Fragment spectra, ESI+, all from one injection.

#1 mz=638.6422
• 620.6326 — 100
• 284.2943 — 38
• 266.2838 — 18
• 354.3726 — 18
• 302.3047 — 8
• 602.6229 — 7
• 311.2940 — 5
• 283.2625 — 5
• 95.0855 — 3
Probably Cer 41:0;O2, C41H83NO3, as [M+H]+. (p = 0.82). tR 3923 s.
Peaks: 266.2838 C18H36N+; 283.2625 C18H35O2+; 284.2943 C18H38NO+; 302.3047 C18H40NO2+; 311.2940 C20H39O2+; 354.3726 C23H48NO+; 602.6229 C41H80NO+ loss of 2 H2O; 620.6326 C41H82NO2+ loss of H2O

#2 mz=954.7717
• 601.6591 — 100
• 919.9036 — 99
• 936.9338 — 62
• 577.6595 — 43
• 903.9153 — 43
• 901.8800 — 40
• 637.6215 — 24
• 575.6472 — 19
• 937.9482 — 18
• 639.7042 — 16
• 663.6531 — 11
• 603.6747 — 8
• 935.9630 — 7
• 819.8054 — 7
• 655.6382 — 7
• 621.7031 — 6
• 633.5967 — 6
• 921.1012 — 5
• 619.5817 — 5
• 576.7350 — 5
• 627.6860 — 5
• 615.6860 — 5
Best ion formula, uncertain: C57H105NNaO8+. This ion alone may not settle the call. tR 3911 s.

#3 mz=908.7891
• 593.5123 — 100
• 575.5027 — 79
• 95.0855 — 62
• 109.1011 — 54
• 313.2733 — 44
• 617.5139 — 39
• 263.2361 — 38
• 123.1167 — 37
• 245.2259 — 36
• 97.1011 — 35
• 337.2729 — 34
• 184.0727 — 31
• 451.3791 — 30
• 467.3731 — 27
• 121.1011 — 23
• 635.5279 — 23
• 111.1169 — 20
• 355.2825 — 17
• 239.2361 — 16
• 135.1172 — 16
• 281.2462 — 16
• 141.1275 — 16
Fragments with one fitting formula: 135.1172 C10H15+, 123.1167 C9H15+, 121.1011 C9H13+, 111.1169 C8H15+, 109.1011 C8H13+, 97.1011 C7H13+, 95.0855 C7H11+. No formula scored well. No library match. tR 3913 s.

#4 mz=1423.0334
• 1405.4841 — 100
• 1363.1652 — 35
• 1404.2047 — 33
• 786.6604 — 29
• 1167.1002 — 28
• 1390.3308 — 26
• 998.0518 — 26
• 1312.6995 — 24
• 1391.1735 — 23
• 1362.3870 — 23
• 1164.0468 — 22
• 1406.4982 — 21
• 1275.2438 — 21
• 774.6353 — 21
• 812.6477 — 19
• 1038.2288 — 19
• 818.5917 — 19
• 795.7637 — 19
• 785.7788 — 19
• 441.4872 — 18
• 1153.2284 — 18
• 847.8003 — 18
Best ion formula, uncertain: C77H150NO17P2+. Much of the strong signal is not assigned to this ion. tR 4017 s.

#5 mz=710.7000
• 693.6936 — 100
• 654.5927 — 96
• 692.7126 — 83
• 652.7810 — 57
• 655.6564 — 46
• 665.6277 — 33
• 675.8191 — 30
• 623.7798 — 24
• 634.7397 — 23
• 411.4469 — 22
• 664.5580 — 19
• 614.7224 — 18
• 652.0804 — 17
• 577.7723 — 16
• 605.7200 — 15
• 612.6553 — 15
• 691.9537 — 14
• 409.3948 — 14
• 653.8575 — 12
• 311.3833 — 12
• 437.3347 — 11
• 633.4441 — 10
Best ion formula, uncertain: C45H92NO4+. tR 3940 s.

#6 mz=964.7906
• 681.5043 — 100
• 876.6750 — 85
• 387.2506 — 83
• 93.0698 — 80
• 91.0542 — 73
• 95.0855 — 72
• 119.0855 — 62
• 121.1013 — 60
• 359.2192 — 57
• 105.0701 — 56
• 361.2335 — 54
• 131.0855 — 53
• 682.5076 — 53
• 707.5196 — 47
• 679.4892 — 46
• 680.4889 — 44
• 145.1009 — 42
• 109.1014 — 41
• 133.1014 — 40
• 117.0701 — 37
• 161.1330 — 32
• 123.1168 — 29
Fragments with one fitting formula: 161.1330 C12H17+, 145.1009 C11H13+, 133.1014 C10H13+, 131.0855 C10H11+, 123.1168 C9H15+, 121.1013 C9H13+, 119.0855 C9H11+, 117.0701 C9H9+, 109.1014 C8H13+, 105.0701 C8H9+, 95.0855 C7H11+, 93.0698 C7H9+, 91.0542 C7H7+. Possible markers: 91.0542 (benzyl or tropylium). No formula scored well. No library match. tR 4009 s.

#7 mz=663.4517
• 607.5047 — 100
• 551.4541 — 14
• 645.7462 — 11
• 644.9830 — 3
The ion is C42H64O4P+. A better scan would help confirm this. Much of the strong signal is not assigned to this ion. tR 3997 s.

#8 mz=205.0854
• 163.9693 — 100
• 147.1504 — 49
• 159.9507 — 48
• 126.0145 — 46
Best ion formula, uncertain: C12H13O3+. tR 3894 s.

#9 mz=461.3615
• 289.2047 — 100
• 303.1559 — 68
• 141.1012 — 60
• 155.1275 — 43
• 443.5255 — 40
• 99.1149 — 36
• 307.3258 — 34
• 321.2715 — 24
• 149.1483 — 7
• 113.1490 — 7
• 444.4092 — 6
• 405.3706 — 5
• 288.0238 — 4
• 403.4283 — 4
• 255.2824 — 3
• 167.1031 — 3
The ion is C29H49O4+. A better scan would help confirm this. Much of the strong signal is not assigned to this ion. tR 3917 s.

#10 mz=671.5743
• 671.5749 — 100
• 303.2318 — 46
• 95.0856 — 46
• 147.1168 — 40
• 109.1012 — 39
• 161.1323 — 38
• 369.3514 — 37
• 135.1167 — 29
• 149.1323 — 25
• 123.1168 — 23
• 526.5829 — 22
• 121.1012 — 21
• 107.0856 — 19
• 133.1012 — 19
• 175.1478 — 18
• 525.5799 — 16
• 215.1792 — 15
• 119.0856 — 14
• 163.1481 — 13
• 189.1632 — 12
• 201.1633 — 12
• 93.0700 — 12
Fragments with one fitting formula: 163.1481 C12H19+, 161.1323 C12H17+, 149.1323 C11H17+, 147.1168 C11H15+, 135.1167 C10H15+, 133.1012 C10H13+, 123.1168 C9H15+, 121.1012 C9H13+, 119.0856 C9H11+, 109.1012 C8H13+, 107.0856 C8H11+, 95.0856 C7H11+, 93.0700 C7H9+. No formula scored well. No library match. tR 4005 s.

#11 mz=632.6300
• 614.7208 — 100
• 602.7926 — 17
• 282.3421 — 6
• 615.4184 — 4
The ion is C42H82NO2+. A better scan would help confirm this. Much of the strong signal is not assigned to this ion. tR 3928 s.

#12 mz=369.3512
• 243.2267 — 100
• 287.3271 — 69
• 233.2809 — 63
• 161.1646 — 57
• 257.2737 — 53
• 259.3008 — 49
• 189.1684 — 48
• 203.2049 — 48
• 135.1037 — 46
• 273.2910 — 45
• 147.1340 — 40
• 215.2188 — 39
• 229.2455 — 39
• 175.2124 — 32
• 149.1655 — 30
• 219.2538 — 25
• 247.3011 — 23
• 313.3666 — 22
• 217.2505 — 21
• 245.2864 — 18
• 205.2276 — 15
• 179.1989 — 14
The ion is C27H45+. A better scan would help confirm this. Much of the strong signal is not assigned to this ion. tR 3968 s.

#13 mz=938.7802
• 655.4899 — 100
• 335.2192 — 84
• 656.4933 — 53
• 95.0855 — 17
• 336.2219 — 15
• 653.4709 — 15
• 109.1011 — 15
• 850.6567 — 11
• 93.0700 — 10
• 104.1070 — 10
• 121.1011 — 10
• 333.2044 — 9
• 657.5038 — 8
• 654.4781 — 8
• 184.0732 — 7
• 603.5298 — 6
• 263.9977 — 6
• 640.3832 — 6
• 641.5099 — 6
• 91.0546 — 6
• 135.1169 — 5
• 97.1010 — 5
Best ion formula, uncertain: C59H104NO7+. (p = 0.58). tR 3971 s.
Structure candidates for C59H100O7 [M+NH4]+, most likely first: CCCCCCCC=CCC=CCC=CCCCCCCCCC(=O)OCC1OC(OC2CCC3(C)C(=CCC4C3CCC3(C)C(C(C)CCC(CC)C(C)C)CCC43)C2)C(O)C(O)C1O: 7%; CCCCCCCC=CCC=CCC=CCCCCCCCCCCC(=O)OCC1OC(OC2CCC3(C)C(=CCC4C3CCC3(C)C(C(C)CCCC(C)C)CCC43)C2)C(O)C(O)C1O: 6%; not listed: 87%
Peaks: 91.0546 C7H7+; 93.0700 C7H9+; 95.0855 C7H11+; 97.1010 C7H13+; 109.1011 C8H13+; 121.1011 C9H13+; 135.1169 C10H15+; 333.2044 C20H29O4+; 335.2192 C20H31O4+; 603.5298 C39H71O4+; 641.5099 C41H69O5+; 655.4899 C41H67O6+; 657.5038 C41H69O6+

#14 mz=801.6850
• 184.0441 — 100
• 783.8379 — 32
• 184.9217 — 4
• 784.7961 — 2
A weak lead: SM 41:1;O2, C46H93N2O6P, [M+H]+. (p = 0.53). tR 3902 s.

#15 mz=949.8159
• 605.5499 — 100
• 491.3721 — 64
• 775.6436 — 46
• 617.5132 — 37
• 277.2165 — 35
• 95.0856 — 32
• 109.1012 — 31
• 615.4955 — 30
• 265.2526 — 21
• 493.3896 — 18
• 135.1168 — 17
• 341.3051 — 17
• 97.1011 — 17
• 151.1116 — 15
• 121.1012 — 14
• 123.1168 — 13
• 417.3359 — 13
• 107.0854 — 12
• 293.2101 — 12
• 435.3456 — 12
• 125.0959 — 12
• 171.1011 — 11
Best ion formula, uncertain: C62H109O6+. tR 3920 s.
Peaks: 95.0856 C7H11+; 97.1011 C7H13+; 107.0854 C8H11+; 109.1012 C8H13+; 121.1012 C9H13+; 123.1168 C9H15+; 125.0959 C8H13O+; 135.1168 C10H15+; 151.1116 C10H15O+; 171.1011 C9H15O3+; 265.2526 C18H33O+; 277.2165 C18H29O2+; 293.2101 C18H29O3+; 341.3051 C21H41O3+; 417.3359 C27H45O3+; 435.3456 C27H47O4+; 491.3721 C30H51O5+; 493.3896 C30H53O5+; 605.5499 C39H73O4+; 615.4955 C39H67O5+; 617.5132 C39H69O5+

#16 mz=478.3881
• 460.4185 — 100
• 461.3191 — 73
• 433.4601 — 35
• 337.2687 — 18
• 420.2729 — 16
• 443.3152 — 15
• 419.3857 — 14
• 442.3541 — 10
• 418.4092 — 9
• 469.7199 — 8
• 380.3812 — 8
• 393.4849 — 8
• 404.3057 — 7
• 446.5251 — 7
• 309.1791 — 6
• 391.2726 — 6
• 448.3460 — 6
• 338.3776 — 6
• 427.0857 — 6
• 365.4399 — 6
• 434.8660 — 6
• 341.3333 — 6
Best ion formula, uncertain: C29H52NO4+. tR 4002 s.

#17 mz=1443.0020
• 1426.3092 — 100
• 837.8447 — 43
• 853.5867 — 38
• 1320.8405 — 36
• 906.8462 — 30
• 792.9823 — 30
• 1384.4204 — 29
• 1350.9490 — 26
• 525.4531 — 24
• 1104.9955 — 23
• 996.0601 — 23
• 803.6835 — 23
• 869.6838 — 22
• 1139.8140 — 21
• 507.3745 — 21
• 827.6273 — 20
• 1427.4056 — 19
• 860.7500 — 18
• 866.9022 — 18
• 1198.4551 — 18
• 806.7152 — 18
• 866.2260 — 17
Best ion formula, uncertain: C79H146NO17P2+. Much of the strong signal is not assigned to this ion. tR 3883 s.

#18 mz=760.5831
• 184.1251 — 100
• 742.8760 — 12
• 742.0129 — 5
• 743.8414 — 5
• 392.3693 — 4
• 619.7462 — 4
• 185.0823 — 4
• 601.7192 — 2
Probably PC 34:1, C42H82NO8P, as [M+H]+. (p = 0.71). tR 3956 s.

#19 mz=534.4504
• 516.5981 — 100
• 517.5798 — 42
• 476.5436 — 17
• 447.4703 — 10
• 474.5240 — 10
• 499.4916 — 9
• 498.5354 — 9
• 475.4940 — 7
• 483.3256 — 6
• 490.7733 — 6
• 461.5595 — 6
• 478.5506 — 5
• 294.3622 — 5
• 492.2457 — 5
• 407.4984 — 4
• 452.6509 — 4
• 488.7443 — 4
Best ion formula, uncertain: C33H60NO4+. A better scan would help confirm this. tR 4005 s.

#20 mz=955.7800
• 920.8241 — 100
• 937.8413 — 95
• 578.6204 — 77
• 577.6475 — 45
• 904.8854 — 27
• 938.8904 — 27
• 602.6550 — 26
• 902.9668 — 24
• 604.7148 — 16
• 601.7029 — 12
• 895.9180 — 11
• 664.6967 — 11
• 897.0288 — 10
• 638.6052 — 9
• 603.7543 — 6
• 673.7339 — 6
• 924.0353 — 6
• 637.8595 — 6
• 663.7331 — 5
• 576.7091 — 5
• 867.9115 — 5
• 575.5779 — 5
Best ion formula, uncertain: C55H108N2O8P+. tR 3975 s.

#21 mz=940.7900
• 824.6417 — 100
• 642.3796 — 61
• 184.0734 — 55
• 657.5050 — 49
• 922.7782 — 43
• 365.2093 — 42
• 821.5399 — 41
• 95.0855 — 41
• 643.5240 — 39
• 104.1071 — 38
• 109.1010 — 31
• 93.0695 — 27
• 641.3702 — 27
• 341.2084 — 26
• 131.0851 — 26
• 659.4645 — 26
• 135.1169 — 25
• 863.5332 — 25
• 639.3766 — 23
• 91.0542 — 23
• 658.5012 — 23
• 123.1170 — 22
Mass differences fit H2O to 922.7782. Fragments with one fitting formula: 135.1169 C10H15+, 131.0851 C10H11+, 123.1170 C9H15+, 109.1010 C8H13+, 104.1071 C5H14NO+, 95.0855 C7H11+, 93.0695 C7H9+, 91.0542 C7H7+. Possible markers: 104.1071 (choline), 91.0542 (benzyl or tropylium). No formula scored well. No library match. tR 3997 s.

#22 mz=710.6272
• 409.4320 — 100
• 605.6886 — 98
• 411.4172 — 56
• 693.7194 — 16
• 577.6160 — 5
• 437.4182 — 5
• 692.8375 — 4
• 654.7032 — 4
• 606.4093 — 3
The ion is C43H84NO6+. A better scan would help confirm this. tR 4000 s.

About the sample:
Sample origin: Mus musculus; MERS coronavirus
Acquired on: LTQ Orbitrap Velos
Treatment: icMERS-CoV MA1 infection, 5x10^6 pfu
Dose: 5x10^6 pfu
Strain: C57BL/6J-hDPP4
Time: day 4
Method: lipidomics LC-MS/MS positive mode, LTQ Orbitrap Velos, HSS T3
Material: lung
Study: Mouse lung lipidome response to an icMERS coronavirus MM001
